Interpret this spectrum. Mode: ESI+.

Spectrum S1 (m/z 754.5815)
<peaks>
56.050 : 85 = C3H6N+
57.070 : 95 = C4H9+
67.055 : 95 = C5H7+
69.070 : 168 = C5H9+
79.055 : 73 = C6H7+
81.070 : 163 = C6H9+
83.086 : 128 = C6H11+
95.086 : 158 = C7H11+
97.101 : 94 = C7H13+
107.085 : 77 = C8H11+
109.101 : 104 = C8H13+
121.101 : 82 = C9H13+
133.101 : 91 = C10H13+
147.116 : 96 = C11H15+
161.132 : 77 = C12H17+
259.241 : 202 = C19H31+
263.235 : 95
276.268 : 999 = C19H34N+
280.263 : 584 = C18H34NO+
294.278 : 126 = C19H36NO+
376.319 : 167
394.330 : 115 = C24H44NO3+
510.500 : 138
526.494 : 77
538.499 : 303
556.508 : 501 = C37H66NO2+
574.517 : 732 = C37H68NO3+
736.568 : 719
</peaks>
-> Probably HexCer 37:3;O3, C43H79NO9, as [M+H]+. Observed at 18.7 min.

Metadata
Source: Solanum asperum
Mass spectrometer: Q Exactive Plus
Preparation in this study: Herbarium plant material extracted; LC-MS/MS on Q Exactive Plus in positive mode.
Method: positive mode, Q Exactive Plus
Material: herbarium plant specimen
Study: RFA Herbarium Solanum samples 2018
Keywords: Solanum, Herbarium
